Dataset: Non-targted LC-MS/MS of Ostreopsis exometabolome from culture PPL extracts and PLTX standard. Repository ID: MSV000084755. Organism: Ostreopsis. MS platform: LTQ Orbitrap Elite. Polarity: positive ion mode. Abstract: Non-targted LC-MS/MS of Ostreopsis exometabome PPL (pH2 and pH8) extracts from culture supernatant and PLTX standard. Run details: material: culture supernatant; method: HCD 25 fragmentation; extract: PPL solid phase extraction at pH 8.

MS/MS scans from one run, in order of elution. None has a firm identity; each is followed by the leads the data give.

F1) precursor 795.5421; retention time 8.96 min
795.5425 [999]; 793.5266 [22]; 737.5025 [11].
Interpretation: Best ion formula, uncertain: C39H80NaO14+. This ion alone may not settle the call.

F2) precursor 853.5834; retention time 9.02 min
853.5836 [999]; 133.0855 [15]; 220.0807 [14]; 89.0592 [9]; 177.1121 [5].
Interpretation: Tentatively CC(O)COC(C)COC(C)COC(C)COC(C)COC(C)COC(C)COC(C)COC(C)COC(C)COC(C)COC(C)COC(C)COC(C)CO (C42H86O15, [M+Na]+). This ion alone may not settle the call.
Peak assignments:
m/z 89.0592 C4H9O2+
m/z 177.1121 C8H17O4+
m/z 853.5836 C42H86NaO15+ precursor

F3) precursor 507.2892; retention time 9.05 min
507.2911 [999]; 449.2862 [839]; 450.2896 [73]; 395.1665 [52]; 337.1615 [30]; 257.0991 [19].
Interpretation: Tentatively CC(C)(C)CC(C)(C)c1ccc(OCCOCCOCCOCCOCCOCC(=O)O)cc1 (C26H44O8, [M+Na]+). Likely class: Benzene and substituted derivatives.
Peak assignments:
m/z 395.1665 C18H28NaO8+
m/z 449.2862 C24H42NaO6+ (C2H2O2 lost)
m/z 507.2911 C26H44NaO8+ precursor
Chance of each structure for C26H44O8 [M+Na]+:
CC(C)(C)CC(C)(C)c1ccc(OCCOCCOCCOCCOCCOCC(=O)O)cc1, p=50%
CCCCCC(C)(C)c1ccc(OCCOCCOCCOCCOCCOCC(=O)O)cc1, p=8%
something else, p=42%

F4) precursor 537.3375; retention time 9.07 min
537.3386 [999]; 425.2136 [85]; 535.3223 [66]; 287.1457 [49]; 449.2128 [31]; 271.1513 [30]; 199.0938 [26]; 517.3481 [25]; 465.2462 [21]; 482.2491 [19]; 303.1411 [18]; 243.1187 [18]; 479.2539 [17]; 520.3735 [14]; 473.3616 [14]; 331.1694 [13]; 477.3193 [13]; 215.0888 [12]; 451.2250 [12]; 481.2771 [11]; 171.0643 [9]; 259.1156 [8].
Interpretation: Ion C28H50NaO8+, likely [M+Na]+ of C28H50O8; structure open. This scan alone may not settle the call.
Peak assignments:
m/z 171.0643 C8H11O4+
m/z 199.0938 C8H16NaO4+
m/z 215.0888 C8H16NaO5+
m/z 243.1187 C10H20NaO5+
m/z 259.1156 C10H20NaO6+
m/z 271.1513 C12H24NaO5+
m/z 287.1457 C12H24NaO6+
m/z 303.1411 C12H24NaO7+
m/z 425.2136 C20H34NaO8+
m/z 465.2462 C23H38NaO8+ (C5H12 lost)
m/z 481.2771 C24H42NaO8+ (C4H8 lost)
m/z 537.3386 C28H50NaO8+ precursor
Chance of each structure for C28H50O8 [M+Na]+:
CC(C)(C)CC(C)(C)c1ccc(OCCOCCOCCOCCOCCOCCOCCO)cc1, p=34%
something else, p=66%

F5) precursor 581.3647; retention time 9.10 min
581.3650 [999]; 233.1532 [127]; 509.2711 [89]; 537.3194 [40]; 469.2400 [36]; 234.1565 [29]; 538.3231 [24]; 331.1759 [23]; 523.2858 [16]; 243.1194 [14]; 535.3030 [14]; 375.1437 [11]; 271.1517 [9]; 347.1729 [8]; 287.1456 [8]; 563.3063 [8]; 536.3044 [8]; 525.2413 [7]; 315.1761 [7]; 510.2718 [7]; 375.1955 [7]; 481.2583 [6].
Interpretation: Ion C30H54NaO9+, likely [M+Na]+ of C30H54O9; structure open. This scan alone may not settle the call.
Peak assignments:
m/z 233.1532 C15H21O2+
m/z 243.1194 C10H20NaO5+
m/z 271.1517 C12H24NaO5+
m/z 287.1456 C12H24NaO6+
m/z 315.1761 C14H28NaO6+
m/z 331.1759 C16H27O7+
m/z 469.2400 C22H38NaO9+
m/z 509.2711 C25H42NaO9+ (C5H12 lost)
m/z 523.2858 C26H44NaO9+ (C4H10 lost)
m/z 581.3650 C30H54NaO9+ precursor
Chance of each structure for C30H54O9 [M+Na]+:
Anapoe-X-114, CC(C)(C)CC(C)(C)c1ccc(OCCOCCOCCOCCOCCOCCOCCOCCO)cc1, p=43%
something else, p=57%

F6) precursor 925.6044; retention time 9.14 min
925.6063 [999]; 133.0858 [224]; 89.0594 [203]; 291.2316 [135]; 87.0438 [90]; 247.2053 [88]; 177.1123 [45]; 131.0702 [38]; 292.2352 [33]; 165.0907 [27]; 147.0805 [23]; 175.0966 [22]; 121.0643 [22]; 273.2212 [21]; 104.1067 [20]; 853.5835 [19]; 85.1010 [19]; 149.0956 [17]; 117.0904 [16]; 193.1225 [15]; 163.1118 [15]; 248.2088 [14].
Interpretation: Tentatively CCCCCCCCCc1ccc(OCCOCCOCCOCCOCCOCCOCCOCCOCCOCCOCCOCCOCCOCCOCCOCCO)cc1 (C47H88O17, [M+H]+).
Peak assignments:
m/z 85.1010 C6H13+
m/z 87.0438 C4H7O2+
m/z 89.0594 C4H9O2+
m/z 117.0904 C6H13O2+
m/z 121.0643 C8H9O+
m/z 131.0702 C6H11O3+
m/z 147.0805 C10H11O+
m/z 149.0956 C10H13O+
m/z 163.1118 C11H15O+
m/z 165.0907 C10H13O2+
m/z 175.0966 C8H15O4+
m/z 177.1123 C8H17O4+
m/z 193.1225 C12H17O2+
m/z 247.2053 C17H27O+
m/z 273.2212 C19H29O+
m/z 291.2316 C19H31O2+
m/z 853.5835 C44H85O15+ (C3H4O2 lost)
m/z 925.6063 C47H89O17+ precursor
Chance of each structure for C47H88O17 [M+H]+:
CCCCCCCCCc1ccc(OCCOCCOCCOCCOCCOCCOCCOCCOCCOCCOCCOCCOCCOCCOCCOCCO)cc1, p=57%
something else, p=43%

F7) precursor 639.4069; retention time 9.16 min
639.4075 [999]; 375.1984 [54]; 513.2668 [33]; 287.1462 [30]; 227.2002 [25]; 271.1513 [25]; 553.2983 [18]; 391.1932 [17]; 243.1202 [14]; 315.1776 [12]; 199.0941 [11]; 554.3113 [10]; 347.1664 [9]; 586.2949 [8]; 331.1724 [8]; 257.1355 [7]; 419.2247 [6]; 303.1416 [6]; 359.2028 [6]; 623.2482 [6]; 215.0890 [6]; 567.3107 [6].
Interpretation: Ion C33H60NaO10+, likely [M+Na]+ of C33H60O10; structure open. Likely class: Benzene and substituted derivatives. This scan alone may not settle the call.
Peak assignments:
m/z 199.0941 C8H16NaO4+
m/z 215.0890 C8H16NaO5+
m/z 227.2002 C14H27O2+
m/z 243.1202 C10H20NaO5+
m/z 257.1355 C11H22NaO5+
m/z 271.1513 C12H24NaO5+
m/z 287.1462 C12H24NaO6+
m/z 303.1416 C12H24NaO7+
m/z 315.1776 C14H28NaO6+
m/z 331.1724 C14H28NaO7+
m/z 347.1664 C14H28NaO8+
m/z 359.2028 C16H32NaO7+
m/z 375.1984 C16H32NaO8+
m/z 391.1932 C16H32NaO9+
m/z 513.2668 C24H42NaO10+
m/z 553.2983 C27H46NaO10+ (C6H14 lost)
m/z 567.3107 C28H48NaO10+ (C5H12 lost)
m/z 639.4075 C33H60NaO10+ precursor
Chance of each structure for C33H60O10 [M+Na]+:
COCCOCCOCCOCCOCCOCCOCCOCCOCCOc1ccc(C(C)(C)CC(C)(C)C)cc1 (in silico), p=10%
CC(C)(C)CC(C)(C)c1ccc(OCCOCCOCCOCCOCCOCCCOCCOCCOCCO)cc1 (in silico), p=4%
something else, p=86%

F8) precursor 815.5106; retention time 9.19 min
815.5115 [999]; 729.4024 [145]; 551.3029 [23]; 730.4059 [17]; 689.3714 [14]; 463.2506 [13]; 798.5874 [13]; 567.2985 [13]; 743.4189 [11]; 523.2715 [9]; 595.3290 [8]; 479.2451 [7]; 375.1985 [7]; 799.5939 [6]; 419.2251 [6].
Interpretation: Ion C41H76NaO14+, likely [M+Na]+ of C41H76O14; structure open. This ion alone may not settle the call.
Peak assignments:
m/z 375.1985 C16H32NaO8+
m/z 479.2451 C20H40NaO11+
m/z 689.3714 C32H58NaO14+
m/z 729.4024 C35H62NaO14+ (C6H14 lost)
m/z 743.4189 C36H64NaO14+ (C5H12 lost)
m/z 815.5115 C41H76NaO14+ precursor
